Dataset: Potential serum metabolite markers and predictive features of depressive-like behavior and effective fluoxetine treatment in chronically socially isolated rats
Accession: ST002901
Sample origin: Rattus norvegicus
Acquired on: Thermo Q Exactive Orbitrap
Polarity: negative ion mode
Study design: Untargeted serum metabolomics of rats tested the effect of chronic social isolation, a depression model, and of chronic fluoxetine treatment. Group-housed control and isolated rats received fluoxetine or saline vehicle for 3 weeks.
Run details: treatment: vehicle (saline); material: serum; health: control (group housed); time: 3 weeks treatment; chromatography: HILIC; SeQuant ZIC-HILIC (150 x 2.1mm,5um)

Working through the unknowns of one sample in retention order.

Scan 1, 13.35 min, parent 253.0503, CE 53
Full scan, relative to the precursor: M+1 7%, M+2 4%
69.0528:26 79.9577:999 80.9571:101 80.9657:46[HO3S-] 91.9737:46 106.9824:53 124.0086:359[C2H6NO3S- taurine] 125.0121:109 227.2696:30 236.0436:39
Assignment: [M-H]- of C7H14N2O6S, probably Glutaurine, NC(CCC(=O)NCCS(=O)(=O)O)C(=O)O. Class: Carboxylic acids and derivatives. (p = 0.71).
Chance of each structure for C7H14N2O6S [M-H]-: Glutaurine, NC(CCC(=O)NCCS(=O)(=O)O)C(=O)O, p=71% | not listed, p=29%

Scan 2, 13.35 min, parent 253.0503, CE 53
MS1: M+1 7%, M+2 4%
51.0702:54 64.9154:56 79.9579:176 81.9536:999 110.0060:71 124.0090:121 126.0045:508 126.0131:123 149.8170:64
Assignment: Best ion formula, uncertain: C7H13N2O6S-. A better scan would help confirm this. Some main peaks are unassigned, so the spectrum may be mixed.

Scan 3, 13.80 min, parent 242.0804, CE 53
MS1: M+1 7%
78.9594:999[O3P-] 152.9966:30 163.8027:20 168.0445:96[C4H11NO4P- loss of C3H6O2] 219.0470:22 227.0428:23 242.0804:97[C7H17NO6P- (precursor)]
Assignment: C7H17NO6P-; most likely C7H18NO6P as [M-H]-. No structure assigned. (p = 0.82)

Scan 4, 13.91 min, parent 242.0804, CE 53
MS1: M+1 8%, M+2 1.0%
78.9594:999[O3P-] 168.0439:39 169.0477:49
Assignment: C7H17NO6P-; most likely C7H18NO6P as [M-H]-. No structure assigned. (p = 0.82)

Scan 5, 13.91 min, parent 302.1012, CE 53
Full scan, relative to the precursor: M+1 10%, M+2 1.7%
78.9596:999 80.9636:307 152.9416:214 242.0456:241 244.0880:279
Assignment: Best ion formula, uncertain: C9H21NO8P-. Another ion of the same compound would help confirm this.

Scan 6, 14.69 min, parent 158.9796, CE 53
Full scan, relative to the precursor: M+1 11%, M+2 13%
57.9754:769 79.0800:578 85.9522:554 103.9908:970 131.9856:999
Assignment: Reads as inorganic or metal-containing ion. (p = 0.65)

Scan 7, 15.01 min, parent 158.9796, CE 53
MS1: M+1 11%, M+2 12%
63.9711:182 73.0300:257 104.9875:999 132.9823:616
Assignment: Reads as inorganic or metal-containing ion. A better scan would help confirm this. (p = 0.78)

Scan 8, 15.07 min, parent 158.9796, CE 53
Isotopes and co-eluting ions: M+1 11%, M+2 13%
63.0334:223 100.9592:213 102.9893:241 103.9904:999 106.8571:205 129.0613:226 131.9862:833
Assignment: Reads as inorganic or metal-containing ion. A better scan would help confirm this. (p = 0.78)

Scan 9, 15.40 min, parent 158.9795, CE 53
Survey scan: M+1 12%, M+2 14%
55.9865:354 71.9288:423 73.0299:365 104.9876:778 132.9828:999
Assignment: Reads as inorganic or metal-containing ion. (p = 0.65)

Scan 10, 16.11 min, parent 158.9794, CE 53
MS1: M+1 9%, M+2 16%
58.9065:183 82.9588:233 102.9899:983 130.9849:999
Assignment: Reads as inorganic or metal-containing ion. (p = 0.65)

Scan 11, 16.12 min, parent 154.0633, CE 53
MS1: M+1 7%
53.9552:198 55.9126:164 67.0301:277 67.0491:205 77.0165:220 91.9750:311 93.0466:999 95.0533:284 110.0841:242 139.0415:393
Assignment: Best ion formula, uncertain: C6H8N3O2-. Some main peaks are unassigned, so the spectrum may be mixed.

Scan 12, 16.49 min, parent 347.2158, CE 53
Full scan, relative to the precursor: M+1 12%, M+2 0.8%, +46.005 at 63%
56.9567:279 91.9731:611 91.9780:443 131.0838:999[C5H11N2O2-] 132.0874:745
Assignment: [2M-H]- of C6H14N4O2, probably Arginine, NC(N)=NCCCC(N)C(=O)O. Another ion of the same compound would help confirm this. (p = 0.73)

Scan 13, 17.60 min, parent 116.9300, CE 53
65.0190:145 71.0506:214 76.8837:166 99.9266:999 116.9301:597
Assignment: Reads as inorganic or metal-containing ion. (p = 0.65) The spectrum may be mixed.

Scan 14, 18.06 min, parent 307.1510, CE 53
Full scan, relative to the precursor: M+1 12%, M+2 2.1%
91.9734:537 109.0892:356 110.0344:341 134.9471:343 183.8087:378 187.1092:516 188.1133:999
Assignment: Ion formula C12H23N2O7-; adduct and structure open. A better scan would help confirm this.

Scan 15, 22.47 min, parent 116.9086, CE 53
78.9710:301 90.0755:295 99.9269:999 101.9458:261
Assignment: Reads as inorganic or metal-containing ion. (p = 0.65) The spectrum may be mixed.

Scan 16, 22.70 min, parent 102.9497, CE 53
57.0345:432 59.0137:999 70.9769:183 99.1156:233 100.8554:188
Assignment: No confident match or formula. The spectrum may be mixed.

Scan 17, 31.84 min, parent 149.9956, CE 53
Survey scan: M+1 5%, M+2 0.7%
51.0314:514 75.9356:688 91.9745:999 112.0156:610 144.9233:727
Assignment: Reads as inorganic or metal-containing ion. (p = 0.65)
